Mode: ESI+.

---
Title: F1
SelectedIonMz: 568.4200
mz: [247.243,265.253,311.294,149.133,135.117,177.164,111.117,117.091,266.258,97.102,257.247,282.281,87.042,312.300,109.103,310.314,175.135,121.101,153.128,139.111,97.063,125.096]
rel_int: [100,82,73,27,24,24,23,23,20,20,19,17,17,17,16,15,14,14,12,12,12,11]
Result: Tentative formulas, best first: C32H58NO7+ (score 0.52, explains 100%); C36H58NO2S+ (score 0.11, explains 100%). By mass alone: 111.117 C8H15+, 97.102 C7H13+, 87.042 C4H7O2+. RT 10.4 min.

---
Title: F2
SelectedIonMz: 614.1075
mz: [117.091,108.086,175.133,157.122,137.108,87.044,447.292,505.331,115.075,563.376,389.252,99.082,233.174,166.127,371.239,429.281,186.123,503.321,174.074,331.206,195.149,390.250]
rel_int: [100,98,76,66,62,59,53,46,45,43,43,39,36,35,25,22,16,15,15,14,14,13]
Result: By mass alone: 87.044 C4H7O2+. RT 10.7 min.

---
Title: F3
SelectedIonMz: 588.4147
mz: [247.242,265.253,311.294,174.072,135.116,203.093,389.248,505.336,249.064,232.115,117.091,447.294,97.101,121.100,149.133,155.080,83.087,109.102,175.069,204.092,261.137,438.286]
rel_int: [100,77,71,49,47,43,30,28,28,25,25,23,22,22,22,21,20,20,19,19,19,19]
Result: By mass alone: 149.133 C11H17+, 97.101 C7H13+, 83.087 C6H11+. RT 10.3 min.

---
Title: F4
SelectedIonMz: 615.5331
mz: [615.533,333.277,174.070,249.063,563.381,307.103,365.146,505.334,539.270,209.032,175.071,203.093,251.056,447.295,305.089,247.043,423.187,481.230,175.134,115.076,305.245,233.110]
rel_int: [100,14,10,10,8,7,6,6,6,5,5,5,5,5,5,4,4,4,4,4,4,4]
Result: Composition C38H72NaO4+; not identified further. This scan alone may not settle the call. RT 10.4 min.

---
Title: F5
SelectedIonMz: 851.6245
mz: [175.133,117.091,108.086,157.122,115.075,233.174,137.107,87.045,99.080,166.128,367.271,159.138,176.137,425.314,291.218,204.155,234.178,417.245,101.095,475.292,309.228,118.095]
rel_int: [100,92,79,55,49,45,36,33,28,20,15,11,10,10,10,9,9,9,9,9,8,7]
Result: By mass alone: 87.045 C4H7O2+. RT 10.3 min.

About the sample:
Organism: Homo sapiens
MS platform: maXis
Study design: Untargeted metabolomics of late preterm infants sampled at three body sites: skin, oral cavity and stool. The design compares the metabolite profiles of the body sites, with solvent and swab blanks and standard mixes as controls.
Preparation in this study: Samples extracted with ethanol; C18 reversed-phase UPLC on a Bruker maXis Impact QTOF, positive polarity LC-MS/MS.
Material: feces
Method: C18 RP-UPLC maXis Impact positive mode
Clinical group: healthy late preterm infant
Accession: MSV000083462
